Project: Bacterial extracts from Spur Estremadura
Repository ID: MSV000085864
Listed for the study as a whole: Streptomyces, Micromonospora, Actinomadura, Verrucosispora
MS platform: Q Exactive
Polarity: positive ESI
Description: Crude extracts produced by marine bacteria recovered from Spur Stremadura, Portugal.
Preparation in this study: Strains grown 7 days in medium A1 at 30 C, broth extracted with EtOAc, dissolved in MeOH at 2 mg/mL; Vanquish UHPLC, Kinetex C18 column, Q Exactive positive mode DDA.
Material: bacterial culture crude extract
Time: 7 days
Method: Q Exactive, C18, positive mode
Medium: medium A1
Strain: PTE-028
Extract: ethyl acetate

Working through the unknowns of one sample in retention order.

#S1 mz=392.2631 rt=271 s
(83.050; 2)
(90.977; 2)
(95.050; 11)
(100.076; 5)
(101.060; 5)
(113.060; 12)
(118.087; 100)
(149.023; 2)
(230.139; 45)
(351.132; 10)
Tentative formulas, best first: C19H38NO7+, score 0.58. Under C19H38NO7+: main product ions: 230.139 C11H20NO4+, 113.060 C6H9O2+, 101.060 C5H9O2+, 95.050 C6H7O+.

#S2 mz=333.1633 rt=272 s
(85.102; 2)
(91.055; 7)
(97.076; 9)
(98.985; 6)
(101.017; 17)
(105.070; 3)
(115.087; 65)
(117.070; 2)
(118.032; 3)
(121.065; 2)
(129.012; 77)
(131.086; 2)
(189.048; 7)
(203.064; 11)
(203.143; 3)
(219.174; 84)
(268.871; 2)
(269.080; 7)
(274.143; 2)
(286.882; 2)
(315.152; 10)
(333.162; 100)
Losses from the precursor: H2O to 315.152. Tentative formulas, best first: C18H25N2O2S+, score 0.65. The first would be C18H24N2O2S as [M+H]+. Under C18H25N2O2S+: peaks explained: 315.152 C18H23N2OS+, 219.174 C15H23O+, 203.064 C11H11N2S+, 189.048 C10H9N2S+, 129.012 C4H5N2OS+, 115.087 C5H11N2O+, 101.017 C3H5N2S+, 97.076 C5H9N2+, 91.055 C7H7+.

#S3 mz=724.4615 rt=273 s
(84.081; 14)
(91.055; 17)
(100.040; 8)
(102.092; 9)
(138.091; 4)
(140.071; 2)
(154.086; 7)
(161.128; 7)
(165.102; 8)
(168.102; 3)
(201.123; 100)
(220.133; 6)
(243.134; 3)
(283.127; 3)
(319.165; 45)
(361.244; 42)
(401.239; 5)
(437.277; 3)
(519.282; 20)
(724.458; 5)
Fragments with one fitting formula: 102.092 C5H12NO+, 100.040 C4H6NO2+, 91.055 C7H7+, 84.081 C5H10N+. Possible markers: 91.055 (benzyl or tropylium).

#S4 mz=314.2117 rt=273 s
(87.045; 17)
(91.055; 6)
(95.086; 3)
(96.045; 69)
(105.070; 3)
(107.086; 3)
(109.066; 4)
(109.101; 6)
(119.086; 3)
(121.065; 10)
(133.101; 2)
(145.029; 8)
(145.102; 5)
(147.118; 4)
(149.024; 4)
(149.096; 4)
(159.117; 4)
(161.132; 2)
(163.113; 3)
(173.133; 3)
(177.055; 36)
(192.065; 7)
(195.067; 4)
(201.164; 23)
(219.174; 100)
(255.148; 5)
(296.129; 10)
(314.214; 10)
Likely formula C20H27NO2 ([M+H]+, ion C20H28NO2+).
Annotated peaks: m/z 87.045 C4H7O2+; m/z 91.055 C7H7+; m/z 96.045 C5H6NO+; m/z 109.066 C7H9O+; m/z 109.101 C8H13+; m/z 121.065 C8H9O+; m/z 145.029 C9H5O2+; m/z 145.102 C11H13+; m/z 201.164 C15H21+; m/z 219.174 C15H23O+ loss of C5H5NO; m/z 314.214 C20H28NO2+ precursor

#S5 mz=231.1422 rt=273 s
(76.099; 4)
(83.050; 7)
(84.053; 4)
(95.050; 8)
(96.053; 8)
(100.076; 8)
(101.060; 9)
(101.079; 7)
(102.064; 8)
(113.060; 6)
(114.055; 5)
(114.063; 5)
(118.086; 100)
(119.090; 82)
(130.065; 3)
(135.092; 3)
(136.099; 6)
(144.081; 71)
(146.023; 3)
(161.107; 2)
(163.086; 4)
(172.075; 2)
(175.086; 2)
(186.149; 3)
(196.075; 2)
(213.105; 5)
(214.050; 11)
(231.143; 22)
Fragments with one fitting formula: 118.086 C5H12NO2+, 101.060 C5H9O2+, 83.050 C5H7O+.

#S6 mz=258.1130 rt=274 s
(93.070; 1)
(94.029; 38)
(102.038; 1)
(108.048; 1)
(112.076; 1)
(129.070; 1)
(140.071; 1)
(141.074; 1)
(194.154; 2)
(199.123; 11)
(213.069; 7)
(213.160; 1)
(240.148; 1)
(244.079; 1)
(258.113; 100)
Best ion formula, uncertain: C15H16NO3+.
Annotated peaks: m/z 94.029 C5H4NO+; m/z 258.113 C15H16NO3+ precursor

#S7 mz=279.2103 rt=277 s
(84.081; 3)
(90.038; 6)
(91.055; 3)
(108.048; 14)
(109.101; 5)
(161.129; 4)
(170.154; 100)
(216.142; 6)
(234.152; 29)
Losses from the precursor: C2H7N to 234.152. Tentative formulas, best first: C13H31N2O2S+, score 0.10.

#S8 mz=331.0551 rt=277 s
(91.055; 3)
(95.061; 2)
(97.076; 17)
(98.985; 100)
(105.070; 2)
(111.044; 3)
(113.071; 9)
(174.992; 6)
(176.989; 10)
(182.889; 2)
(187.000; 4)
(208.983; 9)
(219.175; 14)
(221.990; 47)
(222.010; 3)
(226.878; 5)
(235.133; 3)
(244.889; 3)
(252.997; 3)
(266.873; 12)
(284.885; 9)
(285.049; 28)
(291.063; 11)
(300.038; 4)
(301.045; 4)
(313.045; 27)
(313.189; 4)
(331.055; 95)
Losses from the precursor: H2O to 313.045, CH2O2 to 285.049. Fragments with one fitting formula: 113.071 C5H9N2O+, 97.076 C5H9N2+. Tentative formulas, best first: C9H12N6O6P+, score 0.35.
